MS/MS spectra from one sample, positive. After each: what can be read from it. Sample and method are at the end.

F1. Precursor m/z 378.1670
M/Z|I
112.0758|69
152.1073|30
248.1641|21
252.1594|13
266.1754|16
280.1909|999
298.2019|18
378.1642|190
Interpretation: Mass differences fit H3PO4 to 280.1909. Fragments with one fitting formula: 112.0758 C6H10NO+. Retention 3.4 min.

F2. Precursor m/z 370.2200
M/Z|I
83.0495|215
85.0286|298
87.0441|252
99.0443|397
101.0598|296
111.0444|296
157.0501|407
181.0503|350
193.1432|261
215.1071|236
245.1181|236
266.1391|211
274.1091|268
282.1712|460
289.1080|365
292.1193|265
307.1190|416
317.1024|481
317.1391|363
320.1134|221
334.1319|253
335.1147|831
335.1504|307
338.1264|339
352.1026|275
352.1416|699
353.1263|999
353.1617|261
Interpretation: Likely metal adduct ion. (p = 0.57). Retention 3.4 min.

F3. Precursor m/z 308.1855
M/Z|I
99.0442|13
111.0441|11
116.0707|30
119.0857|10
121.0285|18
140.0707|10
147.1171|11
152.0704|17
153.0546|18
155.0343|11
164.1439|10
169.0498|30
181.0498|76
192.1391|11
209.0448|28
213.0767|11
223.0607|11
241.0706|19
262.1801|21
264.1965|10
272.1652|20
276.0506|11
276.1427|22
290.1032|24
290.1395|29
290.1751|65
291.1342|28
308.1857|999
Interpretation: Best ion formula, uncertain: C17H26NO4+. (p = 0.75). Retention 3.4 min.
Peaks: m/z 99.0442 C5H7O2+; m/z 111.0441 C6H7O2+; m/z 116.0707 C5H10NO2+; m/z 119.0857 C9H11+; m/z 121.0285 C7H5O2+; m/z 140.0707 C7H10NO2+; m/z 147.1171 C11H15+; m/z 152.0704 C8H10NO2+; m/z 153.0546 C8H9O3+; m/z 155.0343 C7H7O4+; m/z 164.1439 C11H18N+; m/z 169.0498 C8H9O4+; m/z 181.0498 C9H9O4+; m/z 192.1391 C12H18NO+; m/z 262.1801 C16H24NO2+ (loss of CH2O2); m/z 264.1965 C16H26NO2+ (loss of CO2); m/z 272.1652 C17H22NO2+ (loss of 2 H2O); m/z 290.1751 C17H24NO3+ (loss of H2O); m/z 308.1857 precursor

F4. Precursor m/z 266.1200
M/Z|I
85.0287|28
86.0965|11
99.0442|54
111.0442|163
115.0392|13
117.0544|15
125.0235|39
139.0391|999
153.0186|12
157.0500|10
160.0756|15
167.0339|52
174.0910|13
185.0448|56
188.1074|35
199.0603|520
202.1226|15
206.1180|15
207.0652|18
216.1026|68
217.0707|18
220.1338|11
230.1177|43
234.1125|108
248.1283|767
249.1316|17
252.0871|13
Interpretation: Fragments with one fitting formula: 111.0442 C6H7O2+, 99.0442 C5H7O2+. Retention 3.4 min.

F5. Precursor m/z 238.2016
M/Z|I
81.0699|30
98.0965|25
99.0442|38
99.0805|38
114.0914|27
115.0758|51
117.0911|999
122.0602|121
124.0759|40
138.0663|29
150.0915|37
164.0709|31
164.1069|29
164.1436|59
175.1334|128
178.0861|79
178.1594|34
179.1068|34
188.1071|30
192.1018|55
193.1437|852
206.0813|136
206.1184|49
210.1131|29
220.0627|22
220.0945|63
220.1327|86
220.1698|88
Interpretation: C11H28NO4+; most likely C11H24O4 as [M+NH4]+. No structure assigned. (p = 0.86). Retention 3.4 min.
Peaks: m/z 115.0758 C6H11O2+; m/z 117.0911 C6H13O2+; m/z 175.1334 C9H19O3+ (loss of C2H9NO); m/z 193.1437 C9H21O4+ (loss of C2H7N)

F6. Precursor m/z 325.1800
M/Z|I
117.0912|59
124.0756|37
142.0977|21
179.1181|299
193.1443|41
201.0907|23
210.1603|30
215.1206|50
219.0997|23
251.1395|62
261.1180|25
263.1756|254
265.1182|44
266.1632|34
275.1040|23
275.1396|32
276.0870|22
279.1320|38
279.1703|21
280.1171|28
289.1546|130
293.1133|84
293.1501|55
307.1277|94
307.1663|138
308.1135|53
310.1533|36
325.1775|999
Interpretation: Probably not a sample metabolite as such: calcium adduct ion, CaC15H29N2O3+. (p = 0.57). Retention 3.5 min.

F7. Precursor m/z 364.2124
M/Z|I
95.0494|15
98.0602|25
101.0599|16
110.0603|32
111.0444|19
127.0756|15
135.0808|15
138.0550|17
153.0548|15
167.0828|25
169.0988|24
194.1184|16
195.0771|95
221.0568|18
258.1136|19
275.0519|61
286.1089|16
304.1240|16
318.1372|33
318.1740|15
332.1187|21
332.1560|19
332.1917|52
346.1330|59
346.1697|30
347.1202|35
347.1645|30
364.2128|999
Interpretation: Best ion formula, uncertain: C20H30NO5+. This scan alone may not settle the call. Retention 3.5 min.

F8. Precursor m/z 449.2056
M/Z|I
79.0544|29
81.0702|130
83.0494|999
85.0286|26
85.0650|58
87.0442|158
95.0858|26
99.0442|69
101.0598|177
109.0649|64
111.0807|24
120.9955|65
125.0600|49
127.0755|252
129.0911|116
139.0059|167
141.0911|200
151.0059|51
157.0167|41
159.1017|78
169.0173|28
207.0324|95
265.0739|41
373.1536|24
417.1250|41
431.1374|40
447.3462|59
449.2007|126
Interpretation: Best ion formula, uncertain: C17H37O11S+. (p = 0.68). Retention 3.5 min.
Peaks: m/z 81.0702 C6H9+; m/z 83.0494 C5H7O+; m/z 85.0650 C5H9O+; m/z 87.0442 C4H7O2+; m/z 99.0442 C5H7O2+; m/z 101.0598 C5H9O2+; m/z 109.0649 C7H9O+; m/z 120.9955 C3H5O3S+; m/z 125.0600 C7H9O2+; m/z 127.0755 C7H11O2+; m/z 129.0911 C7H13O2+; m/z 139.0059 C3H7O4S+; m/z 141.0911 C8H13O2+; m/z 151.0059 C4H7O4S+; m/z 157.0167 C3H9O5S+; m/z 159.1017 C8H15O3+; m/z 207.0324 C7H11O5S+; m/z 449.2007 precursor
Structure candidates for C17H36O11S [M+H]+, most likely first: CC(O)COCC(COCC(C)O)(COCC(C)O)COCC(O)CS(=O)(=O)O (in silico): 0.10; other: 0.90

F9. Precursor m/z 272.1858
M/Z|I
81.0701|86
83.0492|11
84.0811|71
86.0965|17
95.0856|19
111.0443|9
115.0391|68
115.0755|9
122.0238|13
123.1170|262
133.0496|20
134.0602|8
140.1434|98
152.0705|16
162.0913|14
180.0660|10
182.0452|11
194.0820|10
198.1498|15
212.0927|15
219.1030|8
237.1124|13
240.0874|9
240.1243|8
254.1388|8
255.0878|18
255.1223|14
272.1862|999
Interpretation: Tentatively COC(=O)CCC(=O)OC1CC(C)(C)NC(C)(C)C1 or a related isomer (C14H25NO4, [M+H]+). (p = 0.50). Retention 3.5 min.
Peaks: m/z 81.0701 C6H9+; m/z 83.0492 C5H7O+; m/z 84.0811 C5H10N+; m/z 86.0965 C5H12N+; m/z 95.0856 C7H11+; m/z 115.0391 C5H7O3+; m/z 122.0238 C6H4NO2+; m/z 123.1170 C9H15+; m/z 133.0496 C5H9O4+; m/z 140.1434 C9H18N+; m/z 198.1498 C11H20NO2+ (loss of C3H6O2); m/z 272.1862 precursor
Structure candidates for C14H25NO4 [M+H]+, most likely first: COC(=O)CCC(=O)OC1CC(C)(C)NC(C)(C)C1: 0.38; CC1(C)CC(OC(=O)CCCC(=O)O)CC(C)(C)N1: 0.37; other: 0.25

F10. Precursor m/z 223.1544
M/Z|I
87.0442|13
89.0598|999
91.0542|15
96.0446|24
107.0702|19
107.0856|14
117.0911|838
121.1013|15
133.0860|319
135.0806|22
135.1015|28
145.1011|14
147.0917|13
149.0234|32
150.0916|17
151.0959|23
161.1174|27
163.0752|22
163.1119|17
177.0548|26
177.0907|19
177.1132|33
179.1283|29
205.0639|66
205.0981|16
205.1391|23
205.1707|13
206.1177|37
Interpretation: Tentatively 3,6,9,12-Tetraoxatetradecan-1-ol, CCOCCOCCOCCOCCO (C10H22O5, [M+H]+). Class: Organooxygen compounds. (p = 0.57). Retention 3.5 min.
Peaks: m/z 89.0598 C4H9O2+; m/z 117.0911 C6H13O2+; m/z 133.0860 C6H13O3+ (loss of C4H10O2)
Structure candidates for C10H22O5 [M+H]+, most likely first: 3,6,9,12-Tetraoxatetradecan-1-ol, CCOCCOCCOCCOCCO: 0.57; other: 0.43

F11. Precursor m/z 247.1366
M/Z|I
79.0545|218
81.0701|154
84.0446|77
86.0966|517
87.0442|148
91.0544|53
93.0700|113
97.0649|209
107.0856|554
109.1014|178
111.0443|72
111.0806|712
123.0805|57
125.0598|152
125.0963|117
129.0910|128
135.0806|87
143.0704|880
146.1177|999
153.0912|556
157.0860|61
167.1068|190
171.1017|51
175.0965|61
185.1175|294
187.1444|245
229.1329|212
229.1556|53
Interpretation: Fragments with one fitting formula: 157.0860 C8H13O3+, 143.0704 C7H11O3+, 125.0963 C8H13O+, 111.0806 C7H11O+, 109.1014 C8H13+, 97.0649 C6H9O+, 87.0442 C4H7O2+, 81.0701 C6H9+. Retention 3.5 min.

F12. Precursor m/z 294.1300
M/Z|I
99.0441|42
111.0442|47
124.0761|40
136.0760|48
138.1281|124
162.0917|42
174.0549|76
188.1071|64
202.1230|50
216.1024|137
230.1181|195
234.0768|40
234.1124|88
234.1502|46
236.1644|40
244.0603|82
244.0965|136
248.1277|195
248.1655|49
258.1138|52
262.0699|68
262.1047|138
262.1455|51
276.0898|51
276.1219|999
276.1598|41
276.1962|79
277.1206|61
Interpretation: Mass differences fit CH4O to 262.1047. Fragments with one fitting formula: 138.1281 C9H16N+. Retention 3.5 min.

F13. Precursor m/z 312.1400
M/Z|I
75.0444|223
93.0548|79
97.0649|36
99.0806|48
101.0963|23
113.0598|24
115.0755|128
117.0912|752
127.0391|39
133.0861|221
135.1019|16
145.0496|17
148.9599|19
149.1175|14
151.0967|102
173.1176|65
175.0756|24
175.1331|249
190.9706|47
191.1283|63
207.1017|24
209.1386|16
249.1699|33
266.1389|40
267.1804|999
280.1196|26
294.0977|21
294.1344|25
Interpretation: Fragments with one fitting formula: 173.1176 C9H17O3+, 133.0861 C6H13O3+, 117.0912 C6H13O2+, 115.0755 C6H11O2+, 93.0548 C3H9O3+, 75.0444 C3H7O2+. Possible markers: 133.0861 (polyethylene glycol unit). Retention 3.6 min.

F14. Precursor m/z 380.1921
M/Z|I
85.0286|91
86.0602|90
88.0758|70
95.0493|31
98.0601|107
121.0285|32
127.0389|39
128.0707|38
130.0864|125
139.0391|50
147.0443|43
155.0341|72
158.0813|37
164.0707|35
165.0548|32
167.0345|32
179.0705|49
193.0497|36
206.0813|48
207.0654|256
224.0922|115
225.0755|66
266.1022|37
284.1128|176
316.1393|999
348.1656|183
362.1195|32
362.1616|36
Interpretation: C16H30NO9+; most likely C16H29NO9 as [M+H]+. No structure assigned. (p = 0.87). Retention 3.6 min.
Peaks: m/z 85.0286 C4H5O2+; m/z 86.0602 C4H8NO+; m/z 88.0758 C4H10NO+; m/z 98.0601 C5H8NO+; m/z 130.0864 C6H12NO2+; m/z 139.0391 C7H7O3+; m/z 147.0443 C9H7O2+; m/z 155.0341 C7H7O4+; m/z 179.0705 C10H11O3+; m/z 206.0813 C11H12NO3+; m/z 207.0654 C11H11O4+; m/z 284.1128 C13H18NO6+ (loss of C3H12O3); m/z 316.1393 C14H22NO7+ (loss of C2H8O2); m/z 348.1656 C15H26NO8+ (loss of CH4O)

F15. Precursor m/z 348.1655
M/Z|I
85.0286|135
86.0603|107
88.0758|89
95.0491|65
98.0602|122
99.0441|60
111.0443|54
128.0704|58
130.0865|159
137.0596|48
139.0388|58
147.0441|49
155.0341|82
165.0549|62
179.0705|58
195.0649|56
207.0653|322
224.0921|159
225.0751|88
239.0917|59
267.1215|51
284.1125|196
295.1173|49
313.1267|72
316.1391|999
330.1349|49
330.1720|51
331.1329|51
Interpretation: C15H26NO8+; most likely C15H25NO8 as [M+H]+. No structure assigned. (p = 0.71). Retention 3.6 min.
Peaks: m/z 85.0286 C4H5O2+; m/z 86.0603 C4H8NO+; m/z 88.0758 C4H10NO+; m/z 95.0491 C6H7O+; m/z 98.0602 C5H8NO+; m/z 99.0441 C5H7O2+; m/z 111.0443 C6H7O2+; m/z 128.0704 C6H10NO2+; m/z 130.0865 C6H12NO2+; m/z 137.0596 C8H9O2+; m/z 139.0388 C7H7O3+; m/z 147.0441 C9H7O2+; m/z 155.0341 C7H7O4+; m/z 165.0549 C9H9O3+; m/z 179.0705 C10H11O3+; m/z 239.0917 C12H15O5+; m/z 284.1125 C13H18NO6+ (loss of C2H8O2); m/z 295.1173 C15H19O6+ (loss of 2 H2O + NH3); m/z 316.1391 C14H22NO7+ (loss of CH4O)

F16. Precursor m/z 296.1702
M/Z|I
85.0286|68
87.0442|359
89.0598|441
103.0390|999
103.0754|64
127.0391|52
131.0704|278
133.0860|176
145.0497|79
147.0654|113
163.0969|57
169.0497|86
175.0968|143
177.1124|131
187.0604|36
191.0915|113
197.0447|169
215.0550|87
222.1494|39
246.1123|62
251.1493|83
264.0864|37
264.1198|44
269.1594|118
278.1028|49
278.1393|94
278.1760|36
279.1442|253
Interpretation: Tentatively 1,4,7,10,13,16-hexaoxacyclooctadecan-2-one, O=C1COCCOCCOCCOCCOCCO1 (C12H22O7, [M+NH4]+). (p = 0.64). Retention 3.6 min.
Peaks: m/z 85.0286 C4H5O2+; m/z 87.0442 C4H7O2+; m/z 89.0598 C4H9O2+; m/z 103.0390 C4H7O3+; m/z 103.0754 C5H11O2+; m/z 127.0391 C6H7O3+; m/z 131.0704 C6H11O3+; m/z 133.0860 C6H13O3+; m/z 145.0497 C6H9O4+; m/z 147.0654 C6H11O4+; m/z 163.0969 C7H15O4+; m/z 175.0968 C8H15O4+; m/z 177.1124 C8H17O4+; m/z 191.0915 C8H15O5+; m/z 251.1493 C11H23O6+ (loss of CH3NO); m/z 269.1594 C11H25O7+ (loss of HCN); m/z 279.1442 C12H23O7+ (loss of NH3)
Structure candidates for C12H22O7 [M+NH4]+, most likely first: 1,4,7,10,13,16-hexaoxacyclooctadecan-2-one, O=C1COCCOCCOCCOCCOCCO1: 0.64; other: 0.36

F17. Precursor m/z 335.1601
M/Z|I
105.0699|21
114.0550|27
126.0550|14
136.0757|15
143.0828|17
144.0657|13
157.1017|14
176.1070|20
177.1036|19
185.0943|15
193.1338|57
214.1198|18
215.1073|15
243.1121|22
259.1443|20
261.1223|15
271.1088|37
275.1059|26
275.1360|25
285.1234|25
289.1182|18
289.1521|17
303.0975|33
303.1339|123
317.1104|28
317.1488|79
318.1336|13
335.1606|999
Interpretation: Best ion formula, uncertain: C17H23N2O5+. This spectrum alone may not be enough to confirm it. (p = 0.52). Retention 3.6 min.
Peaks: m/z 105.0699 C8H9+; m/z 114.0550 C5H8NO2+; m/z 126.0550 C6H8NO2+; m/z 136.0757 C8H10NO+; m/z 144.0657 C6H10NO3+; m/z 157.1017 C12H13+; m/z 176.1070 C11H14NO+; m/z 193.1338 C11H17N2O+; m/z 215.1073 C14H15O2+; m/z 243.1121 C14H15N2O2+ (loss of C3H8O3); m/z 259.1443 C15H19N2O2+ (loss of C2H4O3); m/z 271.1088 C15H15N2O3+ (loss of C2H8O2); m/z 285.1234 C16H17N2O3+ (loss of CH6O2); m/z 289.1182 C15H17N2O4+ (loss of C2H6O); m/z 303.1339 C16H19N2O4+ (loss of CH4O); m/z 317.1488 C17H21N2O4+ (loss of H2O); m/z 318.1336 C17H20NO5+ (loss of NH3); m/z 335.1606 precursor

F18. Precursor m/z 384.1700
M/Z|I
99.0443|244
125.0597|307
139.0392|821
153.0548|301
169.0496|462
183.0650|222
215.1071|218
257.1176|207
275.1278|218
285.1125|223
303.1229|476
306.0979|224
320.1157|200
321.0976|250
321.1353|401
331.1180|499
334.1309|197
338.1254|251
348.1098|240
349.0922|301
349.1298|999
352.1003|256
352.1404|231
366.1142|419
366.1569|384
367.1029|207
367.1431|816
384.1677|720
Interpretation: Mass differences fit NH3 to 367.1431. Fragments with one fitting formula: 153.0548 C8H9O3+, 139.0392 C7H7O3+, 99.0443 C5H7O2+. Retention 3.6 min.

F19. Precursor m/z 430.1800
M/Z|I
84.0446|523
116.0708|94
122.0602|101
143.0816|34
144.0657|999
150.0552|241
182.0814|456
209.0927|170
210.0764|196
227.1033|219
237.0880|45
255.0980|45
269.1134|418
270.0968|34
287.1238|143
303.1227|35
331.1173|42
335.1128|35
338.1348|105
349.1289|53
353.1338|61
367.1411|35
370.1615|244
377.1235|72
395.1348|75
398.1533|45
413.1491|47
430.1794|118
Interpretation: Best ion formula, uncertain: C18H28N3O9+. (p = 0.54). Retention 3.6 min.
Peaks: m/z 84.0446 C4H6NO+; m/z 116.0708 C5H10NO2+; m/z 122.0602 C7H8NO+; m/z 144.0657 C6H10NO3+; m/z 150.0552 C8H8NO2+; m/z 182.0814 C9H12NO3+; m/z 209.0927 C10H13N2O3+; m/z 210.0764 C10H12NO4+; m/z 227.1033 C10H15N2O4+; m/z 237.0880 C11H13N2O4+; m/z 255.0980 C11H15N2O5+; m/z 269.1134 C12H17N2O5+; m/z 287.1238 C12H19N2O6+; m/z 338.1348 C15H20N3O6+ (loss of C3H8O3); m/z 353.1338 C16H21N2O7+ (loss of C2H7NO2); m/z 370.1615 C16H24N3O7+ (loss of C2H4O2); m/z 430.1794 precursor

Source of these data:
Source given for the study: environmental samples
Instrument: Q Exactive
Material: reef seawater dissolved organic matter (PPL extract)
Setting: coral reef, Moorea
Extract: solid-phase extraction (PPL)
Study: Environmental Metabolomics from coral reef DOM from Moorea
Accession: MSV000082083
